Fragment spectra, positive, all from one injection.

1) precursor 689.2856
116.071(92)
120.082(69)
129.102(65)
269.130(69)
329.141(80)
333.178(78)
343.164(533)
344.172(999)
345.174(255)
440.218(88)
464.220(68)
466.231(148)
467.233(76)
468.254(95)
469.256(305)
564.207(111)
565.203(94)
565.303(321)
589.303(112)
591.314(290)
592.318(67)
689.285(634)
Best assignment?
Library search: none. Formula: undetermined. Low-mass fragments fit 116.071 C5H10NO2+. Observed at 220 s.

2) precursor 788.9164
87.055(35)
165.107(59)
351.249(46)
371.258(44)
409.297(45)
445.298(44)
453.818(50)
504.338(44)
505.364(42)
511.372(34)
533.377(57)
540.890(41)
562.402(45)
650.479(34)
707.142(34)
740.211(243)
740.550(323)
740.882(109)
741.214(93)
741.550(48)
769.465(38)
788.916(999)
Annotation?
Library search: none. Formula: undetermined. Low-mass fragments fit 87.055 C3H7N2O+. Observed at 687 s.

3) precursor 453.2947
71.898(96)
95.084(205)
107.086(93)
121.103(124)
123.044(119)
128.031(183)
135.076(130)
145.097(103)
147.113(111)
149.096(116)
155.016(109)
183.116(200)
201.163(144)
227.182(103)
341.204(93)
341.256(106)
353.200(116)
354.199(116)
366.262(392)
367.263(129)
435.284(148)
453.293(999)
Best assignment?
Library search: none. Formula: undetermined. Neutral losses: H2O to 435.284. Low-mass fragments fit 107.086 C8H11+. Observed at 395 s.

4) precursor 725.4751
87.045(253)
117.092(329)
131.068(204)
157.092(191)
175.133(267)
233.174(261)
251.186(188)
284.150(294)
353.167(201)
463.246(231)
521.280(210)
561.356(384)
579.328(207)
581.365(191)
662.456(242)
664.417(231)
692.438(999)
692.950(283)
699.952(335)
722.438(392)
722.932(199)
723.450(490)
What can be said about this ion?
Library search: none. Formula: undetermined. Low-mass fragments fit 117.092 C6H13O2+, 87.045 C4H7O2+. Observed at 500 s.

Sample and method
Source: Mus musculus
Mass spectrometer: maXis
Time: day of treatment: d1
Treatment stage: Treatment
Treatment: GOS in drinking water
Method: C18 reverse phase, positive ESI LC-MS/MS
Material: feces
Tags: Metabolomics
